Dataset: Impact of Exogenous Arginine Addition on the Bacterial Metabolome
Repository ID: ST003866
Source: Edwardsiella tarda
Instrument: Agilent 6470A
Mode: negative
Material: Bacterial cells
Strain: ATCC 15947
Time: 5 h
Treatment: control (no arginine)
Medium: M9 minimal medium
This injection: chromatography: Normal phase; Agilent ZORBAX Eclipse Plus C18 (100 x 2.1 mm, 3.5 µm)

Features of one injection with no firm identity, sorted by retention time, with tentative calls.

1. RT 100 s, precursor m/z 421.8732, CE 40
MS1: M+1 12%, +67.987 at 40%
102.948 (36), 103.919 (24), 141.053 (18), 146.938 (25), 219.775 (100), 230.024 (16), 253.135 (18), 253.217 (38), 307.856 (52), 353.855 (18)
Likely inorganic or metal-containing ion.

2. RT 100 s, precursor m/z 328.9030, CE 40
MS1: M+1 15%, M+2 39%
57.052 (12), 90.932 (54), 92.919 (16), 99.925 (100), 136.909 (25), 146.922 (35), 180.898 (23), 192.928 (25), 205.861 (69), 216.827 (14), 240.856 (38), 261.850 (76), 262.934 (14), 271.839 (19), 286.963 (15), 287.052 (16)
Likely inorganic or metal-containing ion.

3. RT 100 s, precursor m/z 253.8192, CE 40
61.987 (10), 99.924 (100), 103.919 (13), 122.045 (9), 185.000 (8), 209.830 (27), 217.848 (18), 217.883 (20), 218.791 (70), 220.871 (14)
Likely inorganic or metal-containing ion. The spectrum may be mixed.

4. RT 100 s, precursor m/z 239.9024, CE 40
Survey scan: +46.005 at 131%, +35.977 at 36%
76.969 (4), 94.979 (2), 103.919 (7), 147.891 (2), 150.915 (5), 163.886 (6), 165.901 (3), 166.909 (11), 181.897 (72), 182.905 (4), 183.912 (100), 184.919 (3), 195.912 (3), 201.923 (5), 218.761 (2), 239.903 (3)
Likely inorganic or metal-containing ion.

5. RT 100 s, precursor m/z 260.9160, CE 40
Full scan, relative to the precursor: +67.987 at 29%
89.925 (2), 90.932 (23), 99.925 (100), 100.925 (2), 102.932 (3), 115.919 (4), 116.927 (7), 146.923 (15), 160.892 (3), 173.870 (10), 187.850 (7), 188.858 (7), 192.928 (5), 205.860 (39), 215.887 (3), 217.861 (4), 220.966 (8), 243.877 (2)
Likely inorganic or metal-containing ion.

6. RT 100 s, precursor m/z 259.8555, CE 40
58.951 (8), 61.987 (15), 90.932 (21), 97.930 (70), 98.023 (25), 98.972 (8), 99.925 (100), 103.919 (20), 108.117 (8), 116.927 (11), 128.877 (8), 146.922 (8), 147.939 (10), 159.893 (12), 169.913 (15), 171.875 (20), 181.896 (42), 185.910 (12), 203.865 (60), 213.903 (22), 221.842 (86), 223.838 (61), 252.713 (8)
Likely inorganic or metal-containing ion. The spectrum may be mixed.

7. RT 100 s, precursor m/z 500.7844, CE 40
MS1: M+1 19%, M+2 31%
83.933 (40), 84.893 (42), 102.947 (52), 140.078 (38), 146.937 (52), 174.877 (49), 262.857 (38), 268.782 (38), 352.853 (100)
Likely inorganic or metal-containing ion.

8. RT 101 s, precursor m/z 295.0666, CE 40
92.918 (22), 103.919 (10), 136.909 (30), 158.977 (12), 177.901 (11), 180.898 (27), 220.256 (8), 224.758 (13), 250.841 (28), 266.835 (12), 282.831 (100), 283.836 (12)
Likely inorganic or metal-containing ion. The spectrum may be mixed.

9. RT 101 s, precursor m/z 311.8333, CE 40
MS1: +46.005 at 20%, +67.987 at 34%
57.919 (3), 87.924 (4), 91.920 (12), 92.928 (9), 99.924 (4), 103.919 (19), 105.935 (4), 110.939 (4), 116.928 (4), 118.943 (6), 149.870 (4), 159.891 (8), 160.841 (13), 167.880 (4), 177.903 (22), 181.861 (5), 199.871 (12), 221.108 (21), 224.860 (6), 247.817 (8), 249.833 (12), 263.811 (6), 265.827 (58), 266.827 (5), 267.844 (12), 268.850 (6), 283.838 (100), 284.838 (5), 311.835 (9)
Likely inorganic or metal-containing ion.

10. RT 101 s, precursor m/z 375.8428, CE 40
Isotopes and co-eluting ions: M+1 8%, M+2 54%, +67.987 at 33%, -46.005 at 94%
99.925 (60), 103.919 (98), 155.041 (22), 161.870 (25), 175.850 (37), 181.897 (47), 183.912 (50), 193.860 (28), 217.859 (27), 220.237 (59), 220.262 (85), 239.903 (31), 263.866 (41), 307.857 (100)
Likely inorganic or metal-containing ion.

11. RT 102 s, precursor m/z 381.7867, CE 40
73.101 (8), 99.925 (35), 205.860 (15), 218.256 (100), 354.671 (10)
Likely inorganic or metal-containing ion. This scan alone may not settle the call.

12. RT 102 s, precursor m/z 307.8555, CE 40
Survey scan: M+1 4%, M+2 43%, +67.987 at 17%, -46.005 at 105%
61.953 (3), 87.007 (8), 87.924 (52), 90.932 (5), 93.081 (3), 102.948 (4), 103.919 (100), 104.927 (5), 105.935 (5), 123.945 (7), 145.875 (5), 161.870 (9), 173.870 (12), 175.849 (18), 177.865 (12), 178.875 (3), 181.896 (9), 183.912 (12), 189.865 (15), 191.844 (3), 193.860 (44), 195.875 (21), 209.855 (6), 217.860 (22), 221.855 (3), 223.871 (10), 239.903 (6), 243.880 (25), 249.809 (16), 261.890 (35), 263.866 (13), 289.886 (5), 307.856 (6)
Likely inorganic or metal-containing ion.

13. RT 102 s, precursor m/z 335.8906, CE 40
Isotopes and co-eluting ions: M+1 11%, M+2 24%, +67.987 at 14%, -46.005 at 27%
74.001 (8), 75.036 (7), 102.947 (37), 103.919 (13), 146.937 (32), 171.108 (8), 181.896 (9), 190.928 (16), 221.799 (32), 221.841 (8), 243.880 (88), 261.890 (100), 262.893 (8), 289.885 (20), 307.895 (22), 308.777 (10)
Likely inorganic or metal-containing ion.

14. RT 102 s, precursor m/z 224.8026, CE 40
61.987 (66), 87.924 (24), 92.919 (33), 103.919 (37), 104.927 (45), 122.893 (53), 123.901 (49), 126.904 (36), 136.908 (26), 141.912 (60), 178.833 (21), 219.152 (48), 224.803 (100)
Likely inorganic or metal-containing ion. The spectrum may be mixed.

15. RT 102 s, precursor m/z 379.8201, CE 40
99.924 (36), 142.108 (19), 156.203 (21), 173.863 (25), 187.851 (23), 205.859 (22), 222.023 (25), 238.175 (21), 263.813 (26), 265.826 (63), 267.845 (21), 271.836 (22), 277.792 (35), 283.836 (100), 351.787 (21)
Likely inorganic or metal-containing ion. The spectrum may be mixed.

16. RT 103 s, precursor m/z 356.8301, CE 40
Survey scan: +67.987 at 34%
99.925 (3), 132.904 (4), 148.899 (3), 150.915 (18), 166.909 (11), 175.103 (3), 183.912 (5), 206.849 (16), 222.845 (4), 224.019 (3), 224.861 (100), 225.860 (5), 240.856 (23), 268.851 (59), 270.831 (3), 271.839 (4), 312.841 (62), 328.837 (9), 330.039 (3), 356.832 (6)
Likely inorganic or metal-containing ion.
